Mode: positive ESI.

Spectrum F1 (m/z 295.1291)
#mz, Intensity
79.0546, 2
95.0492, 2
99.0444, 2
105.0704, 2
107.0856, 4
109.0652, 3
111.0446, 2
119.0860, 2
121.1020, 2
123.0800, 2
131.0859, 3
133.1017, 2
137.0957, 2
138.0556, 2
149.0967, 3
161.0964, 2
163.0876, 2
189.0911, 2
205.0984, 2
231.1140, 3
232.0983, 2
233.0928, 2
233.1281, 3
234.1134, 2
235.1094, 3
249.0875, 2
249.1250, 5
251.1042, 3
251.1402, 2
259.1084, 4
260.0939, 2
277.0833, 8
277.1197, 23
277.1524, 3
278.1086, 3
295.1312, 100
Losses from the precursor: H2O to 277.1197, 2 H2O to 259.1084, CO2 to 251.1402, CH2O2 + H2O to 231.1140. Fragments with one fitting formula: 149.0967 C10H13O+, 137.0957 C9H13O+, 133.1017 C10H13+, 131.0859 C10H11+, 119.0860 C9H11+, 111.0446 C6H7O2+, 109.0652 C7H9O+, 107.0856 C8H11+, 105.0704 C8H9+, 99.0444 C5H7O2+, 95.0492 C6H7O+, 79.0546 C6H7+. Eluted at 65 s.

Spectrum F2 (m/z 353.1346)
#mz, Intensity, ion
110.0602, 3, C6H8NO+
124.0758, 3, C7H10NO+
138.0550, 4, C7H8NO2+
152.0708, 4, C8H10NO2+
159.0810, 4, C11H11O+
160.0760, 3, C10H10NO+
164.0706, 3, C9H10NO2+
176.0709, 3, C10H10NO2+
201.0908, 3, C13H13O2+
202.0873, 3, C12H12NO2+
228.1022, 3, C14H14NO2+
246.1131, 3, C14H16NO3+
247.1085, 3, C13H15N2O3+
271.1045, 4, C12H17NO6+•
273.1239, 3, C15H17N2O3+
275.1045, 3, 
279.0991, 3, 
289.0839, 3, 
289.1178, 9, C15H17N2O4+
290.1030, 4, C15H16NO5+
291.0982, 3, C14H15N2O5+
291.1334, 4, C15H19N2O4+
293.1139, 6, C14H17N2O5+
307.0927, 9, C14H15N2O6+
307.1294, 9, C15H19N2O5+
308.1219, 5, 
309.1911, 5, 
317.0764, 4, 
317.1136, 15, C16H17N2O5+
318.1001, 5, 
335.0873, 14, 
335.1241, 34, C16H19N2O6+
335.1604, 7, 
336.1132, 12, 
336.1548, 3, 
353.1357, 100, precursor
Best ion formula, uncertain: C16H21N2O7+. Estimated probability 0.85. Eluted at 66 s.

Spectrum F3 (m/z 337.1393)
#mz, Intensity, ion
85.0287, 2, C4H5O2+
99.0443, 3, C5H7O2+
108.0810, 2, C7H10N+
109.0649, 3, C7H9O+
110.0597, 2, C6H8NO+
111.0439, 2, C6H7O2+
135.0807, 2, C9H11O+
136.0759, 2, C8H10NO+
140.0708, 2, C7H10NO2+
147.0802, 2, C10H11O+
152.0709, 9, C8H10NO2+
164.0707, 2, C9H10NO2+
173.0966, 3, C12H13O+
180.1019, 2, C10H14NO2+
232.0964, 2, C13H14NO3+
247.1074, 2, C13H15N2O3+
263.1021, 2, C13H15N2O4+
273.0886, 2, 
273.1219, 5, 
274.1095, 3, 
275.1063, 2, 
275.1400, 4, C15H19N2O3+
277.1184, 2, C14H17N2O4+
291.0980, 7, C14H15N2O5+
291.1337, 4, C15H19N2O4+
292.0832, 2, 
293.1503, 3, C15H21N2O4+
301.0834, 2, 
301.1181, 4, C16H17N2O4+
301.1504, 2, 
319.0931, 9, 
319.1293, 20, C16H19N2O5+
319.1649, 20, 
320.1208, 6, 
320.1573, 2, 
337.1412, 100, precursor
Best ion formula, uncertain: C16H21N2O6+. A better scan would help confirm this. Estimated probability 0.72. Eluted at 66 s.

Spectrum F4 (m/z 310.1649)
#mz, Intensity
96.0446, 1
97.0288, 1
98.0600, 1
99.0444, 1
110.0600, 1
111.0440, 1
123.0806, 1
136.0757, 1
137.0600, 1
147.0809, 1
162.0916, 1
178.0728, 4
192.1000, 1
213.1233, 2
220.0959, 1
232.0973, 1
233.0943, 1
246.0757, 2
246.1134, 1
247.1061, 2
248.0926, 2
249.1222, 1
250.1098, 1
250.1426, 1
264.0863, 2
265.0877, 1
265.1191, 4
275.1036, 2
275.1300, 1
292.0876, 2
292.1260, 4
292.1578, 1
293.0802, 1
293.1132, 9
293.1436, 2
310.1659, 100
Composition C16H24NO5+; not identified further. This ion alone may not settle the call. Eluted at 67 s.

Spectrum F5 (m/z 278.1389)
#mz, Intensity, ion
81.0701, 1, C6H9+
95.0491, 1, C6H7O+
97.0651, 1, C6H9O+
98.0601, 1, C5H8NO+
99.0440, 1, C5H7O2+
109.0650, 1, C7H9O+
110.0604, 1, C6H8NO+
112.0757, 1, C6H10NO+
124.0757, 1, C7H10NO+
137.0600, 1, C8H9O2+
138.0547, 1, C7H8NO2+
140.0707, 1, C7H10NO2+
142.0862, 2, C7H12NO2+
144.0654, 1, C6H10NO3+
154.0867, 1, C8H12NO2+
157.0501, 1, C7H9O4+
161.0960, 1, C11H13O+
162.0914, 1, C10H12NO+
168.0655, 2, C8H10NO3+
174.0916, 1, C11H12NO+
190.0857, 1, C11H12NO2+
192.1021, 1, C11H14NO2+
214.1239, 1, 
216.1385, 1, C14H18NO+
218.0816, 1, C12H12NO3+
218.1181, 1, C13H16NO2+
225.0744, 1, 
232.0959, 1, 
232.1344, 2, 
242.1548, 1, 
260.0956, 3, 
260.1269, 4, 
260.1677, 1, 
261.0927, 1, 
261.1256, 2, 
278.1402, 100, precursor
Likely formula C15H19NO4 ([M+H]+, ion C15H20NO4+). Estimated probability 0.75. Eluted at 67 s.

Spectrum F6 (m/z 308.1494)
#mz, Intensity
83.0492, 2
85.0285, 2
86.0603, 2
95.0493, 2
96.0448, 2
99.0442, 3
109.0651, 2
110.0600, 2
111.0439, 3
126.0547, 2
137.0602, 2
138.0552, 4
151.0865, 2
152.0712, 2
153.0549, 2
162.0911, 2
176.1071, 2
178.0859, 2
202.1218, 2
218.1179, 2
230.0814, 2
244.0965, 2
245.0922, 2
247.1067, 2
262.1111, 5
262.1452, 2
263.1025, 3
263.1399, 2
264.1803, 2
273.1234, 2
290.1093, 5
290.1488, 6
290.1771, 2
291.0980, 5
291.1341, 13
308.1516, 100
Losses from the precursor: CH2O2 to 262.1452, C5H8O4 to 176.1071, C6H10O4 to 162.0911. Fragments with one fitting formula: 162.0911 C10H12NO+, 153.0549 C8H9O3+, 152.0712 C8H10NO2+, 151.0865 C8H11N2O+, 138.0552 C7H8NO2+, 137.0602 C8H9O2+, 126.0547 C6H8NO2+, 111.0439 C6H7O2+, 110.0600 C6H8NO+, 109.0651 C7H9O+, 99.0442 C5H7O2+, 96.0448 C5H6NO+, 95.0493 C6H7O+, 86.0603 C4H8NO+, 85.0285 C4H5O2+, 83.0492 C5H7O+. Eluted at 67 s.

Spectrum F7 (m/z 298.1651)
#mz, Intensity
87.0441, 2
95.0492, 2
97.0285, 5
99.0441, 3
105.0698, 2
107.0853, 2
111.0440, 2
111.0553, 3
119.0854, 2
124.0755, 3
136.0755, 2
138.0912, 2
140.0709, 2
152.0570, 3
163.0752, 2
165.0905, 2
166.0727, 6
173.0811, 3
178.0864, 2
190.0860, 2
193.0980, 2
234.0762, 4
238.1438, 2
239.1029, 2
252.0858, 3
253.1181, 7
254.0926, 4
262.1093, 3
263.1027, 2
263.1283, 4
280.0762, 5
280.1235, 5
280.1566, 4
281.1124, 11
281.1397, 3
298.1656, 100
Best ion formula, uncertain: C15H24NO5+. This ion alone may not settle the call. Eluted at 68 s.

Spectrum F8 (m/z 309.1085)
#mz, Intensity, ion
86.0600, 3, C4H8NO+
95.0492, 4, C6H7O+
109.0647, 4, C7H9O+
110.0599, 4, C6H8NO+
111.0440, 4, C6H7O2+
124.1121, 22, C8H14N+
138.0549, 4, C7H8NO2+
144.0657, 21, C6H10NO3+
173.0953, 3, C12H13O+
174.0910, 3, C11H12NO+
179.0843, 3, 
184.1330, 6, 
190.0712, 6, C7H12NO5+
202.0861, 4, C12H12NO2+
218.1182, 3, C13H16NO2+
219.1130, 5, C12H15N2O2+
245.0957, 7, 
245.1274, 4, 
246.0771, 4, C13H12NO4+
246.1136, 4, 
247.1082, 8, C13H15N2O3+
247.1444, 4, 
249.0875, 4, C12H13N2O4+
263.1021, 12, C13H15N2O4+
263.1374, 5, 
264.1087, 8, 
265.1190, 7, C13H17N2O4+
273.0863, 9, C14H13N2O4+
273.1223, 6, 
274.0722, 4, C14H12NO5+
274.1071, 4, 
291.0981, 38, C14H15N2O5+
291.1342, 33, 
292.0854, 5, 
292.1266, 7, 
309.1090, 100, precursor
Best ion formula, uncertain: C14H17N2O6+. Estimated probability 0.88. Eluted at 70 s.

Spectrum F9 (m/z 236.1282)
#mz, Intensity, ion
88.0755, 1, C4H10NO+
95.0491, 1, C6H7O+
97.0284, 1, C5H5O2+
98.0965, 1, C6H12N+
101.0598, 1, C5H9O2+
110.0599, 1, C6H8NO+
111.0438, 1, C6H7O2+
129.0541, 1, C6H9O3+
132.0652, 1, C5H10NO3+
136.0755, 1, C8H10NO+
146.0963, 1, C10H12N+
150.0914, 1, C9H12NO+
159.0656, 3, 
162.0912, 1, C10H12NO+
172.1116, 1, C12H14N+
174.1274, 1, C12H16N+
174.1488, 2, 
176.0698, 1, C10H10NO2+
176.1068, 2, C11H14NO+
183.1011, 1, C10H15O3+
190.0857, 3, C11H12NO2+
190.1225, 2, C12H16NO+
191.0815, 1, 
192.1011, 2, C11H14NO2+
192.1370, 1, 
200.1065, 1, C13H14NO+
204.1224, 1, 
206.1178, 1, C12H16NO2+
208.0234, 1, 
208.0966, 1, C11H14NO3+
218.0799, 4, 
218.1002, 1, 
218.1175, 6, C13H16NO2+
218.1538, 1, 
219.0784, 1, 
236.1280, 100, precursor
Likely formula C13H17NO3 ([M+H]+, ion C13H18NO3+). Estimated probability 0.85. Eluted at 71 s.

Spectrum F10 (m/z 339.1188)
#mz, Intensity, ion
95.0494, 5, C6H7O+
110.0604, 4, C6H8NO+
138.0555, 6, C7H8NO2+
152.0711, 5, C8H10NO2+
159.0813, 5, C11H11O+
164.0714, 4, C9H10NO2+
189.0915, 5, C12H13O2+
221.0933, 4, 
231.0776, 5, 
231.1138, 6, C13H15N2O2+
232.0976, 6, C13H14NO3+
247.1086, 5, C13H15N2O3+
249.1244, 8, C13H17N2O3+
251.1035, 4, C12H15N2O4+
257.0905, 6, 
259.1084, 6, C14H15N2O3+
275.1034, 19, C14H15N2O4+
275.1364, 4, 
276.0879, 7, 
277.0838, 4, 
277.1197, 11, 
278.1041, 5, 
279.0986, 7, C13H15N2O5+
293.1138, 22, C14H17N2O5+
294.1012, 6, 
294.1448, 5, 
295.1297, 5, C14H19N2O5+
303.0978, 18, C15H15N2O5+
303.1341, 7, 
304.0838, 8, 
321.0718, 4, 
321.1092, 68, C15H17N2O6+
321.1462, 27, 
322.0952, 16, 
322.1341, 17, 
339.1200, 100, precursor
Likely formula C15H18N2O7 ([M+H]+, ion C15H19N2O7+). Estimated probability 0.87. Eluted at 71 s.

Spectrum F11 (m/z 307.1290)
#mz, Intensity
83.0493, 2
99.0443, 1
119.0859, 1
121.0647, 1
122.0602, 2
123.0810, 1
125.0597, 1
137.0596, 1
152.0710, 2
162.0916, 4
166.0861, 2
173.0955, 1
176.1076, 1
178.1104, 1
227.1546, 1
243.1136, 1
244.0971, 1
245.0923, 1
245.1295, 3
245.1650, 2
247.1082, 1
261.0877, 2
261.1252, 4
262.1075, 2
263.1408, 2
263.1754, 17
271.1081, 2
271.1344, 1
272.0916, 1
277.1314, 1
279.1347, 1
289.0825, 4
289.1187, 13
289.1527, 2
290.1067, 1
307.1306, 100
Best ion formula, uncertain: C15H19N2O5+. Eluted at 72 s.

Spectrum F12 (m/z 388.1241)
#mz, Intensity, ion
173.0961, 21, C12H13O+
189.0910, 13, C12H13O2+
191.0696, 13, C11H11O3+
199.0764, 12, C13H11O2+
201.0912, 13, C13H13O2+
203.0708, 14, C12H11O3+
205.0863, 19, C12H13O3+
217.0865, 23, C13H13O3+
219.0657, 15, C12H11O4+
229.0860, 21, C14H13O3+
233.0810, 15, C13H13O4+
237.0752, 12, C12H13O5+
243.1020, 22, C15H15O3+
245.0814, 21, C14H13O4+
247.0973, 15, C14H15O4+
253.0859, 13, 
261.0766, 28, C14H13O5+
261.1120, 18, C15H17O4+
271.0602, 14, C15H11O5+
271.0954, 20, 
279.0873, 23, C14H15O6+
289.0710, 36, C15H13O6+
289.1075, 41, 
299.0912, 16, 
307.0816, 58, C15H15O7+
307.1177, 27, 
317.0659, 17, C16H13O7+
317.1024, 30, 
325.0927, 48, C15H17O8+
325.1309, 15, 
335.0764, 62, C16H15O8+
335.1133, 60, 
353.0848, 100, 
353.1280, 45, 
371.0948, 55, 
371.1347, 20, 
Likely formula C16H18O10 ([M+NH4]+, ion C16H22NO10+). Estimated probability 0.92. Eluted at 73 s.

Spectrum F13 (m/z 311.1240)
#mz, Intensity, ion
86.0965, 4, C5H12N+
95.0493, 3, C6H7O+
98.0601, 3, C5H8NO+
109.0649, 3, C7H9O+
110.0600, 4, C6H8NO+
116.0706, 3, C5H10NO2+
122.0714, 4, 
136.0755, 4, C8H10NO+
140.0706, 3, C7H10NO2+
147.0805, 4, C10H11O+
159.1174, 3, C12H15+
178.0871, 3, C10H12NO2+
206.0814, 4, C11H12NO3+
209.1178, 5, C12H17O3+
230.0812, 4, C13H12NO3+
231.1133, 3, C13H15N2O2+
232.0971, 5, C13H14NO3+
237.1094, 6, 
247.1099, 9, 
247.1450, 4, 
248.0912, 6, C13H14NO4+
249.0882, 3, C12H13N2O4+
249.1235, 8, C13H17N2O3+
250.1083, 4, C13H16NO4+
251.1039, 7, 
265.1194, 11, C13H17N2O4+
266.1030, 5, C13H16NO5+
275.1024, 17, C14H15N2O4+
276.0866, 5, C14H14NO5+
283.1250, 4, 
293.0784, 5, 
293.1135, 47, C14H17N2O5+
293.1494, 8, 
294.0942, 10, 
294.1407, 3, 
311.1243, 100, precursor
Likely formula C14H18N2O6 ([M+H]+, ion C14H19N2O6+). Estimated probability 0.86. Eluted at 74 s.

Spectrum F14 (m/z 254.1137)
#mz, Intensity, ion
81.0703, 1, C6H9+
87.0440, 3, C4H7O2+
110.0599, 1, C6H8NO+
112.0871, 1, C5H10N3+
124.0756, 1, C7H10NO+
126.0551, 1, C6H8NO2+
126.0911, 1, C7H12NO+
127.0393, 1, C6H7O3+
128.0710, 1, C6H10NO2+
136.0759, 1, C8H10NO+
138.0547, 1, C7H8NO2+
140.0708, 1, C7H10NO2+
149.0234, 1, C8H5O3+
152.0711, 1, C8H10NO2+
154.0864, 1, C8H12NO2+
162.0914, 1, C10H12NO+
166.0861, 1, C9H12NO2+
181.0970, 1, C9H13N2O2+
190.0865, 2, 
191.1066, 1, 
192.1019, 1, 
194.0815, 2, C10H12NO3+
194.1176, 1, 
208.1091, 15, C10H14N3O2+
208.1318, 1, 
209.1294, 1, 
210.1032, 1, 
212.0918, 1, C10H14NO4+
218.1189, 1, 
236.0562, 2, 
236.0927, 4, 
236.1303, 2, 
236.1650, 2, 
237.0887, 1, 
237.1122, 1, 
254.1137, 100, precursor
Best ion formula, uncertain: C11H16N3O4+. Estimated probability 0.80. Eluted at 78 s.

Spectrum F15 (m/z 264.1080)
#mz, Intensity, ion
144.0656, 100, C6H10NO3+
190.0710, 13, C7H12NO5+
218.1171, 5, 
246.1125, 6, 
Likely formula C10H17NO7 ([M+H]+, ion C10H18NO7+). Estimated probability 0.78. Eluted at 81 s.
Candidates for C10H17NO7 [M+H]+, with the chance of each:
- CC(O)C(NC(CCCC(=O)O)C(=O)O)C(=O)O, p=0.10
- 2-acetamido-5-(2,3-dihydroxypropoxy)-5-oxopentanoic acid, CC(=O)NC(CCC(=O)OCC(O)CO)C(=O)O, p=0.08
- other, p=0.82

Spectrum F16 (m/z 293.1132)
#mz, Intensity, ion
85.0286, 2, C4H5O2+
95.0490, 4, C6H7O+
95.0857, 2, C7H11+
96.0448, 2, C5H6NO+
97.0646, 2, C6H9O+
98.0599, 2, C5H8NO+
110.0599, 3, C6H8NO+
119.0856, 3, C9H11+
121.0645, 3, C8H9O+
123.0806, 2, C8H11O+
131.0853, 3, C10H11+
133.1013, 2, C10H13+
138.0914, 2, C8H12NO+
152.0818, 3, 
159.1169, 3, C12H15+
161.0711, 4, C9H9N2O+
162.0909, 2, C10H12NO+
203.1184, 5, C12H15N2O+
204.1024, 4, C12H14NO2+
229.0975, 4, C13H13N2O2+
230.0813, 3, C13H12NO3+
231.1122, 5, C13H15N2O2+
232.0970, 3, C13H14NO3+
247.1090, 9, 
247.1463, 9, 
248.0921, 3, C13H14NO4+
249.1231, 4, C13H17N2O3+
257.1547, 3, 
265.1205, 3, 
275.0691, 2, 
275.1028, 29, C14H15N2O4+
275.1382, 10, 
275.1675, 2, 
276.0884, 3, 
276.1241, 5, 
293.1141, 100, precursor
Best ion formula, uncertain: C14H17N2O5+. Estimated probability 0.82. Eluted at 84 s.

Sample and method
Source given for the study: environmental samples
Mass spectrometer: Q Exactive
Study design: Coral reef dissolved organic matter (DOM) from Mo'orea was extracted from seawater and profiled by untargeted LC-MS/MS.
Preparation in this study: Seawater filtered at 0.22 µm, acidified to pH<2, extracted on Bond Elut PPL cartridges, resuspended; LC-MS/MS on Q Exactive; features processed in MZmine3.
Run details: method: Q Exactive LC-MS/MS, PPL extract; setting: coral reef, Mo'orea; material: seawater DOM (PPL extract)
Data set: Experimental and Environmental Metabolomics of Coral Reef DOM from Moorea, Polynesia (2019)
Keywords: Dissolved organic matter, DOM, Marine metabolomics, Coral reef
